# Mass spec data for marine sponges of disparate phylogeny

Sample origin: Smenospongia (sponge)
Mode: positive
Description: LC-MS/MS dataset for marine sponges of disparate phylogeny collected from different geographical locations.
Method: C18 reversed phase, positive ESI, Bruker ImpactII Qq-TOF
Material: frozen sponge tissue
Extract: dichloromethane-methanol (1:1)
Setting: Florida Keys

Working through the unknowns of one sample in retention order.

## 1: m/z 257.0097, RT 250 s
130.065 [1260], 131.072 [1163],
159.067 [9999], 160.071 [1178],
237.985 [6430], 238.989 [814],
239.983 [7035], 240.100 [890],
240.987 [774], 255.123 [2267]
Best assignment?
Precursor loses NH3 to 239.983.

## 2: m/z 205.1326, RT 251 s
117.069 [648] <C9H9+ loss of C3H8N2O>, 143.073 [732],
144.080 [9999] <C10H10N+ loss of C2H7NO>, 145.084 [1039],
203.081 [963]
Identity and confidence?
Ion C12H17N2O+, likely [M+H]+ of C12H16N2O; structure open. Likely class: Indoles and derivatives.
Chance of each structure for C12H16N2O [M+H]+: 29% Dimethyltryptamine-N-oxide, C[N+](C)([O-])CCc1c[nH]c2ccccc12 | 71% not listed

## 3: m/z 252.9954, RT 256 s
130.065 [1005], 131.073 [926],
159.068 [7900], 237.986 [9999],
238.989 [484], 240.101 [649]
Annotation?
Ranked ion formulas (unconfirmed): C10H10BrN2O+ (73% of fragment height). The first would be C10H9BrN2O as [M+H]+.

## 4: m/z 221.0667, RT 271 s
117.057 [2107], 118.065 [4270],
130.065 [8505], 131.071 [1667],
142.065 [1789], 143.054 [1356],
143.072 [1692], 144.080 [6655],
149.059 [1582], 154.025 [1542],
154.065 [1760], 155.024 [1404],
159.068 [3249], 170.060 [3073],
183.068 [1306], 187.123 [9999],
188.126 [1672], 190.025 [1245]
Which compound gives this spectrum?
Precursor loses CH5N to 190.025. Small ions: 144.080 C10H10N+, 142.065 C10H8N+, 130.065 C9H8N+, 118.065 C8H8N+. Possible markers: 130.065 (indole methylene).

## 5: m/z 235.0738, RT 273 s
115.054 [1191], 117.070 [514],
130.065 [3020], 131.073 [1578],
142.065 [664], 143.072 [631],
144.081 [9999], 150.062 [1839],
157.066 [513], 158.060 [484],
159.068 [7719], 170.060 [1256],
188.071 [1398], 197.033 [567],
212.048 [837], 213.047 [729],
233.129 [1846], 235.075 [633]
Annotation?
Ranked ion formulas (unconfirmed): C11H12ClN4+ (61% of fragment height). The first would be C11H11ClN4 as [M+H]+. If C11H12ClN4+: fragment formulas: 144.081 C10H10N+, 142.065 C10H8N+, 130.065 C9H8N+, 117.070 C9H9+, 115.054 C9H7+.

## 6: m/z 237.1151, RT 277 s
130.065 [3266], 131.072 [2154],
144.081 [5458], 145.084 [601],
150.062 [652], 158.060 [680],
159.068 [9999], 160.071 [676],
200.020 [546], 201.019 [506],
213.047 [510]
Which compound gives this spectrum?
Ranked ion formulas (unconfirmed): C13H18ClN2+ (65% of fragment height). The first would be C13H17ClN2 as [M+H]+. If C13H18ClN2+: fragment formulas: 159.068 C7H12ClN2+, 144.081 C10H10N+, 130.065 C9H8N+. Precursor loses C6H6 to 159.068.

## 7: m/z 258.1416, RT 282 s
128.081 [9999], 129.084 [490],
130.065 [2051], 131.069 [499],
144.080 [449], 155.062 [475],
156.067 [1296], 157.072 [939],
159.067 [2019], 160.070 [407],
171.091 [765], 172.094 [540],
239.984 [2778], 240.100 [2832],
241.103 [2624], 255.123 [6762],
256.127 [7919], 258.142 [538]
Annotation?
No annotation.

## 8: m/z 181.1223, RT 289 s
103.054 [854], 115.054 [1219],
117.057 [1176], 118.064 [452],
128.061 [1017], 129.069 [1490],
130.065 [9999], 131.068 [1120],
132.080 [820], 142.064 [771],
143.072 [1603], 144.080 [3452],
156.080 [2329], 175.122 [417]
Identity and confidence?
No confident match or formula.

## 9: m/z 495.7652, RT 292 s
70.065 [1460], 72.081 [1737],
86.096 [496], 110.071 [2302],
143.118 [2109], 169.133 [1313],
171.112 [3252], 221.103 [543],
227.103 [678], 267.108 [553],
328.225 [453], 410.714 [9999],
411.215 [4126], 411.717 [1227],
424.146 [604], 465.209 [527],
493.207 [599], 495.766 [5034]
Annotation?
Small ions: 169.133 C9H17N2O+, 143.118 C7H15N2O+, 72.081 C4H10N+, 70.065 C4H8N+.

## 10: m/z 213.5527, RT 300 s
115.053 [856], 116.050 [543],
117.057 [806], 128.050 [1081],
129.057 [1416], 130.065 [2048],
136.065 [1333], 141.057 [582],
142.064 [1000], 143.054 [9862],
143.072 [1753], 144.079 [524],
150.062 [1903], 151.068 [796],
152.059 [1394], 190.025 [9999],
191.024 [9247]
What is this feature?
Unknown.

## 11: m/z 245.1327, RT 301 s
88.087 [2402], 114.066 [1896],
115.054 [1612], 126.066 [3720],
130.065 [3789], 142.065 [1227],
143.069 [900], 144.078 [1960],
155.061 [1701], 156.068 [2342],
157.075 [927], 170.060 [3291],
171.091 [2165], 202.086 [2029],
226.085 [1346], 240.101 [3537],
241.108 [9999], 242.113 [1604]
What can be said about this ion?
Small ions: 115.054 C9H7+, 88.087 C3H10N3+.

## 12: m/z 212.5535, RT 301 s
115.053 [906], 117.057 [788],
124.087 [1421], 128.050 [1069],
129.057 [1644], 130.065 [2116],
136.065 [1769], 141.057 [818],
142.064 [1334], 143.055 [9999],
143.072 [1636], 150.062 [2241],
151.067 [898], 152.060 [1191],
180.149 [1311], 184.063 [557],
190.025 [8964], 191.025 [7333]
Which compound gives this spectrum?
Unknown.

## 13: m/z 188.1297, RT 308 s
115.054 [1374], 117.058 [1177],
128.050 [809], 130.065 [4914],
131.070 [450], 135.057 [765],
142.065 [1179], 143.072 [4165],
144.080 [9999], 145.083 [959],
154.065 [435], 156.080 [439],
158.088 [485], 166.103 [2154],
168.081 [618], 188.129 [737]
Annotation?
Precursor loses C2H7N to 143.072. Small ions: 144.080 C10H10N+, 130.065 C9H8N+, 115.054 C9H7+. Possible markers: 130.065 (indole methylene).

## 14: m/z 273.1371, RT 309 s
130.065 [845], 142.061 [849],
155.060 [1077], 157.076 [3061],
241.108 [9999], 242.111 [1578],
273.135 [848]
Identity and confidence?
Small ions: 157.076 C10H9N2+, 130.065 C9H8N+.

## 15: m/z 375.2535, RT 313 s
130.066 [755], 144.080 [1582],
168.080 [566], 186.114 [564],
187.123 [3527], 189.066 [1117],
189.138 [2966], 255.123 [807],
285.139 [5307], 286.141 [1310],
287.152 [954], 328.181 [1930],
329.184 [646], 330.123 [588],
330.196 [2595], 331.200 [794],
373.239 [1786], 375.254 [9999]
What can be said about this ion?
Tentative composition C24H31N4+.

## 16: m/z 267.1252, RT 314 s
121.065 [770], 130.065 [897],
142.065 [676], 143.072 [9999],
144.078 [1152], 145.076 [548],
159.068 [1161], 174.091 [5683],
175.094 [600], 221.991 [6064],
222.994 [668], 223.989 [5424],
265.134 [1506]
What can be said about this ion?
Small ions: 142.065 C10H8N+, 130.065 C9H8N+, 121.065 C8H9O+.

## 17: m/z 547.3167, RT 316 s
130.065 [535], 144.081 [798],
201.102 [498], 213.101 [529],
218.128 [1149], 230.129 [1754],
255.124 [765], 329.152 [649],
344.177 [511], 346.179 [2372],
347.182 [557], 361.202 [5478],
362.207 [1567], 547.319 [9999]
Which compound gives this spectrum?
Small ions: 144.081 C10H10N+, 130.065 C9H8N+.

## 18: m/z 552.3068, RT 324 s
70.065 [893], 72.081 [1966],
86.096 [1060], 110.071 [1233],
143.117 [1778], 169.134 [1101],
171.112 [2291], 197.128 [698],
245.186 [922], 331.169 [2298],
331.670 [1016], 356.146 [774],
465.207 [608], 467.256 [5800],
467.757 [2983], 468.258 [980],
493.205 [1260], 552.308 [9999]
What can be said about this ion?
Small ions: 169.134 C9H17N2O+, 86.096 C5H12N+, 72.081 C4H10N+, 70.065 C4H8N+. Possible markers: 86.096 (leucine or isoleucine immonium), 70.065 (proline immonium).

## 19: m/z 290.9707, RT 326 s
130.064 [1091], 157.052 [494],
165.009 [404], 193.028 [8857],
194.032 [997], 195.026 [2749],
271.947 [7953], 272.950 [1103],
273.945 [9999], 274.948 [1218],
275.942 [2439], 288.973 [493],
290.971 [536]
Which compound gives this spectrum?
Precursor loses NH3 to 273.945.

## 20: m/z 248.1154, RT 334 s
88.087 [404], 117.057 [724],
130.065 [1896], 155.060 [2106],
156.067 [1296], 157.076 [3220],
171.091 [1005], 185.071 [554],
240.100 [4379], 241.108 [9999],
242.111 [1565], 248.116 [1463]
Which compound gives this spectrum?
Small ions: 171.091 C11H11N2+, 157.076 C10H9N2+, 130.065 C9H8N+. Possible markers: 130.065 (indole methylene).

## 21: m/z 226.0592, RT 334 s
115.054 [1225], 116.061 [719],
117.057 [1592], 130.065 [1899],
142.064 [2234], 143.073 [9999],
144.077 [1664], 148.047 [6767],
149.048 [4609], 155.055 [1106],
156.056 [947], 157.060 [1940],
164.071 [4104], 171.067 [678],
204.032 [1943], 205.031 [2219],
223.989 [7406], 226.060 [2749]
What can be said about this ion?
Small ions: 157.060 C6H9N2O3+, 142.064 C10H8N+, 130.065 C9H8N+, 115.054 C9H7+. Possible markers: 130.065 (indole methylene).

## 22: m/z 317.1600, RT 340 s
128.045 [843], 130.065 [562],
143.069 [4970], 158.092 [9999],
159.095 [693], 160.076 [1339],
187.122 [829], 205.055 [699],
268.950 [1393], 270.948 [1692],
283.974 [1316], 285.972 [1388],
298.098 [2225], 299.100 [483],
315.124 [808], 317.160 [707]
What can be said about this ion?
Ranked ion formulas (unconfirmed): C16H21N4O3+ (45% of fragment height). Small ions: 130.065 C9H8N+.

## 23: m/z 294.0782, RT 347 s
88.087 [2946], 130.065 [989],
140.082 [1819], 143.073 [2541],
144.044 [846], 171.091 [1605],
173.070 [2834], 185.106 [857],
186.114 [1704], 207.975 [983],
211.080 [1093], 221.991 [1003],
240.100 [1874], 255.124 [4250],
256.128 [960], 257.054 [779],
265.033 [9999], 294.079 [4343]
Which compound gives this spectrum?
Small ions: 130.065 C9H8N+, 88.087 C3H10N3+.

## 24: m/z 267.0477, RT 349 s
130.065 [765] <C9H8N+>, 143.073 [9999] <C10H9N+•>,
144.077 [1029], 171.091 [661],
185.107 [451], 186.115 [568],
221.991 [5307] <C10H9BrN+ loss of C2H7N>, 222.995 [548],
223.989 [4719], 265.034 [2379],
267.048 [3891] <precursor>
Best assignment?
Tentatively 5-Bromo-DMT, CN(C)CCc1c[nH]c2ccc(Br)cc12 or a related isomer (C12H15BrN2, [M+H]+). Likely class: Indoles and derivatives.
Chance of each structure for C12H15BrN2 [M+H]+: 37% 5-Bromo-DMT, CN(C)CCc1c[nH]c2ccc(Br)cc12 | 7% 2-(6-bromo-1H-indol-3-yl)-N,N-dimethylethanamine, CN(C)CCc1c[nH]c2cc(Br)ccc12 | 3% 2-(4-bromo-1H-indol-3-yl)-N,N-dimethylethanamine, CN(C)CCc1c[nH]c2cccc(Br)c12 | 53% not listed

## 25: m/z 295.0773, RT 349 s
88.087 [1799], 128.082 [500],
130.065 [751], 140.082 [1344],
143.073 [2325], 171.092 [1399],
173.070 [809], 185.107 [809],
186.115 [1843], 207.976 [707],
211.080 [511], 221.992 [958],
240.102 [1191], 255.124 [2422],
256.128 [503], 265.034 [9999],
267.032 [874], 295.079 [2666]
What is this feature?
Small ions: 88.087 C3H10N3+.
